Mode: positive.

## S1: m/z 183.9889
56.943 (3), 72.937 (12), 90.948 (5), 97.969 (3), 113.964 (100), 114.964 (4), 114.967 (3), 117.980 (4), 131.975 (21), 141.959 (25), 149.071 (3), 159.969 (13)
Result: Reads as inorganic or metal-containing ion. Confidence 0.80. Eluted at 5 s.

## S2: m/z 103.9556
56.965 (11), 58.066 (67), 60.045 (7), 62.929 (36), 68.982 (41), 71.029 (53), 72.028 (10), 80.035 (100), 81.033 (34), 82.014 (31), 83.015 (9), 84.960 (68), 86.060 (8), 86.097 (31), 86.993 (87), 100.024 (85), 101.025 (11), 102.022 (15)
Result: Not annotated. Eluted at 12 s.

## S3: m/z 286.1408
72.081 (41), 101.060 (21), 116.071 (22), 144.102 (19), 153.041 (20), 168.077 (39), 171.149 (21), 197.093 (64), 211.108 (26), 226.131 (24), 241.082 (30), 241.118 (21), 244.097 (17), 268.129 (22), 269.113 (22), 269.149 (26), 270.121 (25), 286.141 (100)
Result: Tentative composition C12H20N3O5+. A better scan would help confirm this. Confidence 0.90. Eluted at 28 s.
Fragment ions: 72.081: C4H10N+ | 101.060: C5H9O2+ | 116.071: C5H10NO2+ | 144.102: C7H14NO2+ | 168.077: C7H10N3O2+ | 171.149: C9H19N2O+ | 197.093: C9H13N2O3+ (loss of C3H7NO2) | 211.108: C10H15N2O3+ (loss of C2H5NO2) | 226.131: C11H18N2O3+• | 241.082: C10H13N2O5+ (loss of C2H7N) | 241.118: C11H17N2O4+ (loss of CH3NO) | 268.129: C12H18N3O4+ (loss of H2O) | 269.113: C12H17N2O5+ (loss of NH3) | 270.121: C12H18N2O5+• | 286.141: precursor

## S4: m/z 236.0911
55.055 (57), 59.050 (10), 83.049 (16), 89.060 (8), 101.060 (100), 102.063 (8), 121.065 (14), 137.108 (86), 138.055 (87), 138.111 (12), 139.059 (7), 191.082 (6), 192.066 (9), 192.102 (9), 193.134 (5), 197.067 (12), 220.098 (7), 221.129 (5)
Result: Fragments with one fitting formula: 138.055 C7H8NO2+, 121.065 C8H9O+, 101.060 C5H9O2+, 89.060 C4H9O2+, 83.049 C5H7O+, 59.050 C3H7O+, 55.055 C4H7+. Eluted at 57 s.

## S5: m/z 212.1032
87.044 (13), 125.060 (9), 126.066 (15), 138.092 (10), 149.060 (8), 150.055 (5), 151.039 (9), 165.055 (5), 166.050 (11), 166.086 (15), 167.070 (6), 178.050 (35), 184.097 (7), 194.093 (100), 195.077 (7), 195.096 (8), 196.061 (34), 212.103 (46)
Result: Ion C9H14N3O3+, likely [M+H]+ of C9H13N3O3; structure open. A better scan would help confirm this. Confidence 0.90. Eluted at 63 s.
Fragment ions: 87.044: C4H7O2+ | 125.060: C7H9O2+ (loss of C2H5N3O) | 126.066: C5H8N3O+ (loss of C4H6O2) | 138.092: C8H12NO+ (loss of CH2N2O2) | 150.055: C8H8NO2+ (loss of CH6N2O) | 151.039: C8H7O3+ (loss of CH7N3) | 166.050: C8H8NO3+ (loss of CH6N2) | 194.093: C9H12N3O2+ (loss of H2O) | 195.077: C9H11N2O3+ (loss of NH3) | 212.103: precursor

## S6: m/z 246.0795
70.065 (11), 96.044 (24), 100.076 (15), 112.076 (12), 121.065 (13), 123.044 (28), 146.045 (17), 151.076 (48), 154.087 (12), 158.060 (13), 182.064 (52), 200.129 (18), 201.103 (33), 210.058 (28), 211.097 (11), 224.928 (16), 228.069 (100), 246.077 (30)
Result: Ion C10H16NO4S+, likely [M+H]+ of C10H15NO4S; structure open. Confidence 0.78. Eluted at 64 s.
Fragment ions: 70.065: C4H8N+ | 96.044: C5H6NO+ | 100.076: C5H10NO+ | 112.076: C6H10NO+ | 121.065: C8H9O+ | 123.044: C7H7O2+ | 146.045: C5H8NO4+ | 151.076: C9H11O2+ (loss of CH5NO2S) | 154.087: C8H12NO2+ (loss of C2H4O2S) | 158.060: C10H8NO+ (loss of H8O3S) | 182.064: C9H12NOS+ (loss of CH2O2 + H2O) | 210.058: C10H12NO2S+ (loss of 2 H2O) | 228.069: C10H14NO3S+ (loss of H2O) | 246.077: precursor
Structure candidates for C10H15NO4S [M+H]+, most likely first: O=C(O)CCCCC1SCC2NC(=O)OC21, p=0.19 | O=C(O)C(CCS)NCc1ccc(CO)o1, p=0.06 | something else, p=0.75

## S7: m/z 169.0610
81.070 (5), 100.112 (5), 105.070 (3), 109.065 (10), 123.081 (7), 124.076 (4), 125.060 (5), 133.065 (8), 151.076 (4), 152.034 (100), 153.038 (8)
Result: Ion C7H9N2O3+, likely [M+H]+ of C7H8N2O3; structure open. Confidence 0.71. Eluted at 81 s.
Fragment ions: 81.070: C6H9+ (loss of CN2O3) | 152.034: C7H6NO3+ (loss of NH3)

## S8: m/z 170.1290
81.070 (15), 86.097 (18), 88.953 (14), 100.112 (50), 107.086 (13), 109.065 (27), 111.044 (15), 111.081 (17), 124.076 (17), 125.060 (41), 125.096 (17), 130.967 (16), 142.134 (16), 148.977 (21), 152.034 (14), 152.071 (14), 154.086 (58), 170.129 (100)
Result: Tentative composition C8H16N3O+. This spectrum alone may not be enough to confirm it. Eluted at 84 s.

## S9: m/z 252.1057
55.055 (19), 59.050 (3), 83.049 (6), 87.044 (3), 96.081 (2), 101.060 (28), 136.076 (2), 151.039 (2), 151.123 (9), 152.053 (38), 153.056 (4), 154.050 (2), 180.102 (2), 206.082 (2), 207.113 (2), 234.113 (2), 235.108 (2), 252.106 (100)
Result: Tentative composition C13H18NO2S+. Confidence 0.68. Eluted at 88 s.
Fragment ions: 55.055: C4H7+ | 59.050: C3H7O+ | 83.049: C5H7O+ | 87.044: C4H7O2+ | 96.081: C6H10N+ | 101.060: C5H9O2+ | 136.076: C8H10NO+ | 152.053: C8H10NS+ | 180.102: C10H14NO2+ (loss of C3H4S) | 252.106: precursor

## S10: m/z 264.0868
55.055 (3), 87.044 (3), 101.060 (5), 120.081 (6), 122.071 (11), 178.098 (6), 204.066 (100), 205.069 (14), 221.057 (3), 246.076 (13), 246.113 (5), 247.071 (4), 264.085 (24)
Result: Tentative composition C13H14NO5+. Confidence 0.79. Eluted at 116 s.
Fragment ions: 101.060: C5H9O2+ | 120.081: C8H10N+ | 204.066: C11H10NO3+ (loss of C2H4O2) | 246.076: C13H12NO4+ (loss of H2O) | 264.085: precursor

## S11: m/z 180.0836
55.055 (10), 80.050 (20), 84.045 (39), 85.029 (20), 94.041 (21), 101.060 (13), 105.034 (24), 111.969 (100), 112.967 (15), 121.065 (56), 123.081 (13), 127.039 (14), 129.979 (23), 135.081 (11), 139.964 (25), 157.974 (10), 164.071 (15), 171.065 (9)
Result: Fragments with one fitting formula: 80.050 C5H6N+, 55.055 C4H7+. Eluted at 116 s.

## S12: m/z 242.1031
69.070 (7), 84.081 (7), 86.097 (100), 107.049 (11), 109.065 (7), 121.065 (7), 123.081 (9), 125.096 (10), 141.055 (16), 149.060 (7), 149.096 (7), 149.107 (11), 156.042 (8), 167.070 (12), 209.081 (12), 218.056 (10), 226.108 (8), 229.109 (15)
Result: Tentative composition C11H16NO5+. Confidence 0.58. Eluted at 117 s.
Fragment ions: 69.070: C5H9+ | 84.081: C5H10N+ | 86.097: C5H12N+ | 107.049: C7H7O+ | 109.065: C7H9O+ | 121.065: C8H9O+ | 123.081: C8H11O+ | 125.096: C8H13O+ | 141.055: C7H9O3+ | 149.060: C9H9O2+ (loss of C2H7NO3) | 149.096: C10H13O+ (loss of CH3NO4) | 167.070: C9H11O3+ (loss of C2H5NO2)

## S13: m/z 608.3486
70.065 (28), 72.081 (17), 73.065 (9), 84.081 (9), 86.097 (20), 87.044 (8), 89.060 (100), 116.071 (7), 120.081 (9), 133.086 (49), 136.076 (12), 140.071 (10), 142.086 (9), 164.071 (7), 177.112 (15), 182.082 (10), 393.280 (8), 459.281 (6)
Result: Ion formula C25H54NO15+; adduct and structure open. A better scan would help confirm this. Confidence 0.91. Eluted at 155 s.
Fragment ions: 73.065: C4H9O+ | 87.044: C4H7O2+ | 89.060: C4H9O2+ | 133.086: C6H13O3+ | 164.071: C9H10NO2+ | 177.112: C8H17O4+ | 182.082: C9H12NO3+ | 459.281: C20H43O11+

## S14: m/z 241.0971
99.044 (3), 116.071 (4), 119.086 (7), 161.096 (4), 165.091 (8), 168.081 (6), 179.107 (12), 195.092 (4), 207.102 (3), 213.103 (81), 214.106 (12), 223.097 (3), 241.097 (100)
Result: Tentative composition C14H13N2O2+. Confidence 0.84. Eluted at 162 s.
Fragment ions: 168.081: C12H10N+ (loss of C2H3NO2) | 195.092: C13H11N2+ (loss of CH2O2) | 213.103: C13H13N2O+ (loss of CO) | 241.097: precursor

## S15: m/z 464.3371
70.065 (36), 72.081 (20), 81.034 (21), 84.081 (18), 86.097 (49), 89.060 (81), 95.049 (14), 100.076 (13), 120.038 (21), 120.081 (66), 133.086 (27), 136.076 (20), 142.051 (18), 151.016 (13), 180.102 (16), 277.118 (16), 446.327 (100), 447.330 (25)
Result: Ion C27H46NO5+, likely [M+H]+ of C27H45NO5; structure open. Confidence 0.70. Eluted at 164 s.
Fragment ions: 70.065: C4H8N+ | 72.081: C4H10N+ | 81.034: C5H5O+ | 84.081: C5H10N+ | 86.097: C5H12N+ | 95.049: C6H7O+ | 100.076: C5H10NO+ | 120.081: C8H10N+ | 136.076: C8H10NO+ | 142.051: C6H8NO3+ | 180.102: C10H14NO2+ | 446.327: C27H44NO4+ (loss of H2O)

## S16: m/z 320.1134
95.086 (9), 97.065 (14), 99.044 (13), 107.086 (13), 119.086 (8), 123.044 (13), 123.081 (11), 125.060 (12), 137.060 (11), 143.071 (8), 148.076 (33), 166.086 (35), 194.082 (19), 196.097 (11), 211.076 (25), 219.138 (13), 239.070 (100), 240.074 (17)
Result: Candidate ion formulas, none certain: C16H18NO6+, score 0.87. Under C16H18NO6+: main product ions: 239.070 C15H11O3+, 211.076 C14H11O2+, 196.097 C10H14NO3+, 194.082 C10H12NO3+, 166.086 C9H12NO2+, 148.076 C9H10NO+, 143.071 C7H11O3+, 137.060 C8H9O2+, 125.060 C7H9O2+, 123.081 C8H11O+, 123.044 C7H7O2+, 119.086 C9H11+, 107.086 C8H11+, 99.044 C5H7O2+, 97.065 C6H9O+, 95.086 C7H11+. Eluted at 192 s.

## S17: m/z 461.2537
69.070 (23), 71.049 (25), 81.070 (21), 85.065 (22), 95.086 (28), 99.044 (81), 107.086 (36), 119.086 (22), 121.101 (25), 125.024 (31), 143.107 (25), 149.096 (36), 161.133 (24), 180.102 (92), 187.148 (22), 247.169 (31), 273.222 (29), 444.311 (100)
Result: Ion formula C26H37O7+; adduct and structure open. A better scan would help confirm this. Confidence 0.97. Eluted at 215 s.
Fragment ions: 69.070: C5H9+ | 71.049: C4H7O+ | 81.070: C6H9+ | 85.065: C5H9O+ | 95.086: C7H11+ | 99.044: C5H7O2+ | 107.086: C8H11+ | 119.086: C9H11+ | 121.101: C9H13+ | 125.024: C6H5O3+ | 143.107: C8H15O2+ | 149.096: C10H13O+ | 161.133: C12H17+ | 187.148: C14H19+ | 247.169: C16H23O2+ | 273.222: C19H29O+

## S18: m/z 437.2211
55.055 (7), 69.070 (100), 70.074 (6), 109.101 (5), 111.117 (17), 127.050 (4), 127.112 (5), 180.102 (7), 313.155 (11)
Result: Fragments with one fitting formula: 111.117 C8H15+, 109.101 C8H13+, 69.070 C5H9+, 55.055 C4H7+. Eluted at 218 s.

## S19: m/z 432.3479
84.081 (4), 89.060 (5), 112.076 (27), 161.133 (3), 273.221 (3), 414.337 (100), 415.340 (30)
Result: [M+H]+ of C27H45NO3; a weak lead is CC1CNC2C(C)C3C(CC4C5CCC6CC(O)CCC6(C)C5CCC43C)OC2(O)C1 or something close to it. Class: Steroids and steroid derivatives. Confidence 0.51. Eluted at 221 s.
Fragment ions: 84.081: C5H10N+ | 112.076: C6H10NO+ | 414.337: C27H44NO2+ (loss of H2O)
Structure candidates for C27H45NO3 [M+H]+, most likely first: CC1CNC2C(C)C3C(CC4C5CCC6CC(O)CCC6(C)C5CCC43C)OC2(O)C1, p=0.35 | CC1CNC2(CC1O)OC1CC3C4CCC5CC(O)CCC5(C)C4CCC3(C)C1C2C, p=0.06 | Peimine, CC1CCC2N(C1)CC1C3CC4C(CC(O)C5CC(O)CCC54C)C3CCC1C2(C)O, p=0.03 | something else, p=0.56

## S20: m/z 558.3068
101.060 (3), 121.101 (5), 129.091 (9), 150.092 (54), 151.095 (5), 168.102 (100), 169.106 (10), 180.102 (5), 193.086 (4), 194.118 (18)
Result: Candidate ion formulas, none certain: C31H44NO8+, score 0.73. Under C31H44NO8+: peaks explained: 194.118 C11H16NO2+, 193.086 C11H13O3+, 180.102 C10H14NO2+, 168.102 C9H14NO2+, 150.092 C9H12NO+, 129.091 C7H13O2+, 121.101 C9H13+. Eluted at 221 s.

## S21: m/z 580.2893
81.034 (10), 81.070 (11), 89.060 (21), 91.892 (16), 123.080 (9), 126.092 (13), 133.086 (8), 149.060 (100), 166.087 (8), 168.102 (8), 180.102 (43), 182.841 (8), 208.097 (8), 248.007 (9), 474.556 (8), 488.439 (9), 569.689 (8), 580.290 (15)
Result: Fragments with one fitting formula: 166.087 C9H12NO2+, 133.086 C6H13O3+, 126.092 C7H12NO+, 123.080 C8H11O+, 89.060 C4H9O2+, 81.070 C6H9+, 81.034 C5H5O+. Commonly read as 89.060 (polyethylene glycol unit), though other structures fit. Eluted at 222 s.

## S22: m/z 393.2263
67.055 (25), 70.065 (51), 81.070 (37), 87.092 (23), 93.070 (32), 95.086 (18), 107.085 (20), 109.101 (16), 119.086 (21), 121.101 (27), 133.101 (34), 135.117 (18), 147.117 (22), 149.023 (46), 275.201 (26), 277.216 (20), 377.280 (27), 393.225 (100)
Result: Fragments with one fitting formula: 147.117 C11H15+, 135.117 C10H15+, 133.101 C10H13+, 121.101 C9H13+, 119.086 C9H11+, 109.101 C8H13+, 107.085 C8H11+, 95.086 C7H11+, 93.070 C7H9+, 87.092 C4H11N2+, 81.070 C6H9+, 70.065 C4H8N+, 67.055 C5H7+. Commonly read as 70.065 (proline immonium), though other structures fit. Eluted at 234 s.

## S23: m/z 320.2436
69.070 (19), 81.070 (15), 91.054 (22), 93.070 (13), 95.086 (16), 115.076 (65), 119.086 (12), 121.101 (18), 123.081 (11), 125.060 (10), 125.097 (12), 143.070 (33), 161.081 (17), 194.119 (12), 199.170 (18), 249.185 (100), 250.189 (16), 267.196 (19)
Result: Tentative composition C16H34NO5+. Another ion of the same compound would help confirm this. Confidence 0.53. Eluted at 237 s.
Fragment ions: 69.070: C5H9+ | 81.070: C6H9+ | 91.054: C7H7+ | 93.070: C7H9+ | 95.086: C7H11+ | 115.076: C6H11O2+ | 119.086: C9H11+ | 121.101: C9H13+ | 123.081: C8H11O+ | 125.060: C7H9O2+ | 125.097: C8H13O+ | 143.070: C7H11O3+ | 161.081: C7H13O4+ | 199.170: C12H23O2+ | 249.185: C16H25O2+ (loss of H9NO3) | 267.196: C16H27O3+ (loss of 2 H2O + NH3)

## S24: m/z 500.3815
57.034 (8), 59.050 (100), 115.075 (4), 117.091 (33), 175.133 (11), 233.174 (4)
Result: Likely PPG (8), CC(O)COC(C)COC(C)COC(C)COC(C)COC(C)COC(C)COC(C)CO (C24H50O9, [M+NH4]+). Class: Organooxygen compounds. Confidence 0.70. Eluted at 238 s.
Fragment ions: 57.034: C3H5O+ | 59.050: C3H7O+ | 117.091: C6H13O2+ | 175.133: C9H19O3+ | 233.174: C12H25O4+
Structure candidates for C24H50O9 [M+NH4]+, most likely first: PPG (8), CC(O)COC(C)COC(C)COC(C)COC(C)COC(C)COC(C)COC(C)CO, p=0.70 | CC(O)COC(C)COC(C)COC(C)COCC(C)OCC(C)OCC(C)OCC(C)O, p=0.06 | something else, p=0.24

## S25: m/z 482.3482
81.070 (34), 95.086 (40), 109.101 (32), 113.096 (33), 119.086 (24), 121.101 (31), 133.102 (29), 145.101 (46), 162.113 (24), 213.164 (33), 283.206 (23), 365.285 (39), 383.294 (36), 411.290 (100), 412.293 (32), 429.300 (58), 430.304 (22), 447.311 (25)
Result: Ion formula C27H48NO6+; adduct and structure open. A better scan would help confirm this. Confidence 0.97. Eluted at 254 s.
Fragment ions: 81.070: C6H9+ | 95.086: C7H11+ | 109.101: C8H13+ | 113.096: C7H13O+ | 119.086: C9H11+ | 121.101: C9H13+ | 133.102: C10H13+ | 145.101: C11H13+ | 162.113: C7H16NO3+ | 213.164: C16H21+ | 365.285: C26H37O+ | 383.294: C26H39O2+ (loss of CH9NO4) | 411.290: C27H39O3+ (loss of H9NO3) | 429.300: C27H41O4+ (loss of 2 H2O + NH3) | 447.311: C27H43O5+ (loss of H2O + NH3)

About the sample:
Organism: Homo sapiens
Acquired on: Q Exactive
Study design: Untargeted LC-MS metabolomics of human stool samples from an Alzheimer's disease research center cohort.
Material: stool
Study: U19 Stanford ADRC Samples
